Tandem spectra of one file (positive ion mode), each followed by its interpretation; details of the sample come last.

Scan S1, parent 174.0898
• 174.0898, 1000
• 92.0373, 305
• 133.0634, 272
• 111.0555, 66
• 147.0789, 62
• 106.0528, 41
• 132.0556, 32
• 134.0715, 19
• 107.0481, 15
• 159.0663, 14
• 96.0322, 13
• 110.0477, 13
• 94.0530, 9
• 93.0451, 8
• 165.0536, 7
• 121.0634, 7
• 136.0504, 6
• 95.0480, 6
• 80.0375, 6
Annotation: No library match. No confident formula. Precursor loses HCN to 147.0789. Small ions: 134.0715 C7H8N3+, 132.0556 C7H6N3+. It comes off at 775 s.

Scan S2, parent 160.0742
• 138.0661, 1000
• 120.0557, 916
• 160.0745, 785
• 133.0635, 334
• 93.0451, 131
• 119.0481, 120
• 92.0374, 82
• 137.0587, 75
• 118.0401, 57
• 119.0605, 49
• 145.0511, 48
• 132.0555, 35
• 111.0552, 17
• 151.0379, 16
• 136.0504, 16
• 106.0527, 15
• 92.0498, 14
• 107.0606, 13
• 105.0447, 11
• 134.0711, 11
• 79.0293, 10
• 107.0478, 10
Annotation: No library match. No confident formula. Precursor loses HCN to 133.0635. Small ions: 120.0557 C6H6N3+, 118.0401 C6H4N3+, 93.0451 C5H5N2+. It comes off at 782 s.

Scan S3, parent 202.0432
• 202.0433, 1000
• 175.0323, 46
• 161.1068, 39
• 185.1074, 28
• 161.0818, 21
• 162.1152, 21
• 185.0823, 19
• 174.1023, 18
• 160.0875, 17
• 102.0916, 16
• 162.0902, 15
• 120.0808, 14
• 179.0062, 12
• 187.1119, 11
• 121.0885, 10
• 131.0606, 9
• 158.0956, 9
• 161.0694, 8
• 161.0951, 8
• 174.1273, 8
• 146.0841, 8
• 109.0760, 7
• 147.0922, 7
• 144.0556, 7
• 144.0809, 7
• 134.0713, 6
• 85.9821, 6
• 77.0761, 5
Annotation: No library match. No confident formula. Precursor loses HCN to 175.0323. Small ions: 144.0556 C8H6N3+. It comes off at 786 s.

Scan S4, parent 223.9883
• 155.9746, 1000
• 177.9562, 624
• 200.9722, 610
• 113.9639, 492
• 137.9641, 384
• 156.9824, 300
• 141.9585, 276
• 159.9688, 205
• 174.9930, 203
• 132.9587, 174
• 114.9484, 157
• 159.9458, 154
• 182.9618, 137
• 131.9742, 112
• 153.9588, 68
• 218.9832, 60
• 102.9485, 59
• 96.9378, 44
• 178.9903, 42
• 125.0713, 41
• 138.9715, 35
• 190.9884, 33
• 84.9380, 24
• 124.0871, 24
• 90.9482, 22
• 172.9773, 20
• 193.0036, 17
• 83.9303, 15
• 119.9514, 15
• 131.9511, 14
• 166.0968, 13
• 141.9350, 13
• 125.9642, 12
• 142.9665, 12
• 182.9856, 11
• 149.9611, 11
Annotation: Likely inorganic or metal-containing ion. It comes off at 787 s.

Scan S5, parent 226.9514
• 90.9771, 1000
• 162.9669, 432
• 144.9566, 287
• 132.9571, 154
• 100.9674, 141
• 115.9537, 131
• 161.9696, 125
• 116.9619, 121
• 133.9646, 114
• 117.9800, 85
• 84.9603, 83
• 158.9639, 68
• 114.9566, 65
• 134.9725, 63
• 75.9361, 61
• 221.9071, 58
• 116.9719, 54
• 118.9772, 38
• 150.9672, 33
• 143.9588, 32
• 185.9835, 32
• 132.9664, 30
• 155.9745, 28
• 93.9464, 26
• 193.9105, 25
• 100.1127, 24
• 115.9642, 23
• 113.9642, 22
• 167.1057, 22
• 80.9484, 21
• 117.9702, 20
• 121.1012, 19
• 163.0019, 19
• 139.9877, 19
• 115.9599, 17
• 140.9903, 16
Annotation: Likely inorganic or metal-containing ion. It comes off at 788 s.

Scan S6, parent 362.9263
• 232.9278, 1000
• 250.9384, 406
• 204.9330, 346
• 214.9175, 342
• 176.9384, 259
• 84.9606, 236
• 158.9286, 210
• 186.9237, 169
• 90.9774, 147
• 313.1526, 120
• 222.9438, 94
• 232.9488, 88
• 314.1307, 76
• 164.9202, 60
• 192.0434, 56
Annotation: Likely inorganic or metal-containing ion. It comes off at 788 s.

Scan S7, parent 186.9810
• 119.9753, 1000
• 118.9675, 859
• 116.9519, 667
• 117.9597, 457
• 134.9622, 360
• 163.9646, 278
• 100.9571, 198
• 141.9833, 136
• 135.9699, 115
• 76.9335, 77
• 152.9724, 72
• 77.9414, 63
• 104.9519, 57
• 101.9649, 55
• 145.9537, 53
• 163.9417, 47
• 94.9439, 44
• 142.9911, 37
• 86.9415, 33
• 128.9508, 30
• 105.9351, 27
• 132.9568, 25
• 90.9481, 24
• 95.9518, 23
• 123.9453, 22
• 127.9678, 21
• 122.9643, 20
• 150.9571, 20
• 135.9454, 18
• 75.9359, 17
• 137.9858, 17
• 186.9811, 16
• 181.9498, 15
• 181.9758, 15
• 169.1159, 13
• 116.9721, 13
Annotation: Likely inorganic or metal-containing ion. It comes off at 789 s.

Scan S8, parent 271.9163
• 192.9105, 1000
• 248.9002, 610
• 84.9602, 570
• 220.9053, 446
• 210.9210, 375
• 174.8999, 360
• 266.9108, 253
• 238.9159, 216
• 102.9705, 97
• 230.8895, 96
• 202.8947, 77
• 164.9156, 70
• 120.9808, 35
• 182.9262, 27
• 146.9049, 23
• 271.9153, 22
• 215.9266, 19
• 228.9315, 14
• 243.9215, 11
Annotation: Likely inorganic or metal-containing ion. It comes off at 790 s.

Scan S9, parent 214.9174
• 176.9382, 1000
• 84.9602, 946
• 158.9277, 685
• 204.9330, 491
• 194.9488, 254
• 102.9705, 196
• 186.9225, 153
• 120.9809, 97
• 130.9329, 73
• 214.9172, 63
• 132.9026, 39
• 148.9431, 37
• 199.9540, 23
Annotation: Likely inorganic or metal-containing ion. It comes off at 790 s.

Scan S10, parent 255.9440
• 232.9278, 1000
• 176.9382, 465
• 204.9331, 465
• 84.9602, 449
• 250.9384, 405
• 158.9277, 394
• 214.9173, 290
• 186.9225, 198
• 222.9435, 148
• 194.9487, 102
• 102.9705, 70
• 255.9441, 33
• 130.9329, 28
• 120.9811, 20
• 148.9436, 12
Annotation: Likely inorganic or metal-containing ion. It comes off at 790 s.

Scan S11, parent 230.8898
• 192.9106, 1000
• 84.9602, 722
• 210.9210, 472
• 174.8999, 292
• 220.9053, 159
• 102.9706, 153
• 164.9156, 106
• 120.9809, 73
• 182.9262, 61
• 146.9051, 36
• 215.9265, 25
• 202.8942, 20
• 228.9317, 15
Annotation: Likely inorganic or metal-containing ion. It comes off at 791 s.

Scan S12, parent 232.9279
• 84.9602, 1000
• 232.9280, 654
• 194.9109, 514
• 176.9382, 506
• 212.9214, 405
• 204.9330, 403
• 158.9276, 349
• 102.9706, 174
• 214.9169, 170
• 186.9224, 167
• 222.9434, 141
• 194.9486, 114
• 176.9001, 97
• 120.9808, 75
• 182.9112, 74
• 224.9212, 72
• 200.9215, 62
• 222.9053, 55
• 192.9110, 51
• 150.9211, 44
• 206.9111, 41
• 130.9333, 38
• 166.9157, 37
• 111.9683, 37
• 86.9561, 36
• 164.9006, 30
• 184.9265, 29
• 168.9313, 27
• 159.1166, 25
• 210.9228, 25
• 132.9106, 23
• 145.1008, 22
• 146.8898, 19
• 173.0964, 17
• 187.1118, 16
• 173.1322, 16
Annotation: Likely inorganic or metal-containing ion. It comes off at 791 s.

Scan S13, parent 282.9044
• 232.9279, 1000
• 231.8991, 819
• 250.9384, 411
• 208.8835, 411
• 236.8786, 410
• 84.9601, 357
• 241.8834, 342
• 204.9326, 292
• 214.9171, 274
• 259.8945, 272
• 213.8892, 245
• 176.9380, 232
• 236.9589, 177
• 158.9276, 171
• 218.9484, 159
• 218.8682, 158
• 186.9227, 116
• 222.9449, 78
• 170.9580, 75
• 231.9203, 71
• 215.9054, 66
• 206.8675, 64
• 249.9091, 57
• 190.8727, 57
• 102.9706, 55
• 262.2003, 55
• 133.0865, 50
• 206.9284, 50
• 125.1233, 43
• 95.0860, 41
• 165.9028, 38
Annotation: Likely inorganic or metal-containing ion. It comes off at 791 s.

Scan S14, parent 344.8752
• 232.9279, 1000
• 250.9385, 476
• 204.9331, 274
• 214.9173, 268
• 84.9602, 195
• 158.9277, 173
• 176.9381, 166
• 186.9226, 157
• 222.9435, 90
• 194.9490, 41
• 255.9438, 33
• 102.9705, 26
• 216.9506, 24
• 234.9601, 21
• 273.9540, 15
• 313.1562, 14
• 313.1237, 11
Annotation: Likely inorganic or metal-containing ion. It comes off at 792 s.

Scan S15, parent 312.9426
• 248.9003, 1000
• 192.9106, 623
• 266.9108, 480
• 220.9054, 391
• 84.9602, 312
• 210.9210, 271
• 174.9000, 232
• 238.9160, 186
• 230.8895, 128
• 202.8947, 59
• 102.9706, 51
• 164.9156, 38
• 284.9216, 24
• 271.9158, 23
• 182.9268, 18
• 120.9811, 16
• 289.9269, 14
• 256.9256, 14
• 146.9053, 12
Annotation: Likely inorganic or metal-containing ion. It comes off at 792 s.

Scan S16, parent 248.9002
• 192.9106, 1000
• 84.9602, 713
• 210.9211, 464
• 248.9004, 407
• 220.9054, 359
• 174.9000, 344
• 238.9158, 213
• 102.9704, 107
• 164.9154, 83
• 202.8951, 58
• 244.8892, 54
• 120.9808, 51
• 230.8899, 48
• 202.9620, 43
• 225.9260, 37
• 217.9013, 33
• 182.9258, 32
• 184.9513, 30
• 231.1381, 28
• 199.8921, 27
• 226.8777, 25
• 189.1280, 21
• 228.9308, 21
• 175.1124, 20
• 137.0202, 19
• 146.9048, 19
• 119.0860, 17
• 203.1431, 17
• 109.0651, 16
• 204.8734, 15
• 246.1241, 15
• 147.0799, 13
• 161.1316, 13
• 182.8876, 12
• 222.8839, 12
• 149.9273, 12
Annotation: Likely inorganic or metal-containing ion. It comes off at 792 s.

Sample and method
Source given for the study: environmental samples
Acquired on: Q Exactive
Preparation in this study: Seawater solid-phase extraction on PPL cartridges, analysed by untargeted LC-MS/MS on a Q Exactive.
Material: coastal sea water DOM
Extract: PPL solid-phase extraction
Dataset: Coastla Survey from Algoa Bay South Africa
